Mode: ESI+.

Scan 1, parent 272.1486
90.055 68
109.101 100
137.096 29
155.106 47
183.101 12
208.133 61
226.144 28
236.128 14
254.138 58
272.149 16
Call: Assigned ions: 109.101 C8H13+, 90.055 C3H8NO2+. [M+H]+ of C13H21NO5; a weak lead is CC(NC(=O)C1CCC(C)(C(=O)O)C1(C)C)C(=O)O or something close to it. Class: Carboxylic acids and derivatives. Confidence 0.50. Eluted at 2.2 min.
Ranked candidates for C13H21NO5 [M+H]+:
  CC(NC(=O)C1CCC(C)(C(=O)O)C1(C)C)C(=O)O (31%)
  something else (69%)

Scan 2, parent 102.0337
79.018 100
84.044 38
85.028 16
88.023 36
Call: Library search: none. No confident formula. Eluted at 2.2 min.

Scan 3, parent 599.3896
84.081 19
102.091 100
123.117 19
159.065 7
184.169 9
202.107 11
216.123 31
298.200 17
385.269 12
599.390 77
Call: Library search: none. Ranked ion formulas (unconfirmed): C31H55N2O9+ 0.20. By mass alone: 123.117 C9H15+, 102.091 C5H12NO+, 84.081 C5H10N+. Commonly read as 84.081 (lysine or pipecolate immonium), though other structures fit. Eluted at 2.1 min.

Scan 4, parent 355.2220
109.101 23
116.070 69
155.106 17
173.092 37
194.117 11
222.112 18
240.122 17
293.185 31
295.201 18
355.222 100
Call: Ion C18H31N2O5+, likely [M+H]+ of C18H30N2O5; structure open. A better scan would help confirm this. Confidence 0.77. Eluted at 2.1 min.

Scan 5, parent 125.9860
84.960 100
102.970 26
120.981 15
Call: Reads as calcium adduct ion (CaC3H4NO2+). Confidence 0.65. Eluted at 2.2 min.

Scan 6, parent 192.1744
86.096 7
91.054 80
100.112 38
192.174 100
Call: Assigned ions: 100.112 C6H14N+, 91.054 C7H7+, 86.096 C5H12N+. [M]+ of C13H22N; a weak lead is Benzyl-triethylammonium, CC[N+](CC)(CC)Cc1ccccc1 or something close to it. Class: Benzene and substituted derivatives. Confidence 0.68. Eluted at 2.2 min.
Ranked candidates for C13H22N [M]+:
  Benzyl-triethylammonium, CC[N+](CC)(CC)Cc1ccccc1 (47%)
  something else (53%)

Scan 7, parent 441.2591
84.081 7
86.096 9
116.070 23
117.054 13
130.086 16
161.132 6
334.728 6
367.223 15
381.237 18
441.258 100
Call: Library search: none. Ranked ion formulas (unconfirmed): C22H37N2O7+ 0.23. Losses from the precursor: C2H4O2 to 381.237. By mass alone: 130.086 C6H12NO2+, 117.054 C5H9O3+, 116.070 C5H10NO2+. Eluted at 2.2 min.

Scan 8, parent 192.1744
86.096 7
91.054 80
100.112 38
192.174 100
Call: [M]+ of C13H22N; a weak lead is Benzyl-triethylammonium, CC[N+](CC)(CC)Cc1ccccc1 or something close to it. Class: Benzene and substituted derivatives. Confidence 0.68. Eluted at 2.1 min.
Ranked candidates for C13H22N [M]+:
  Benzyl-triethylammonium, CC[N+](CC)(CC)Cc1ccccc1 (23%)
  something else (77%)

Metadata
Species: Homo sapiens
Instrument: Q Exactive
Extract: methanol-water (1:1)
Clinical group: no disease reported
Method: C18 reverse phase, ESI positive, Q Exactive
Material: tooth powder
Data set: phase2 1000 teeth
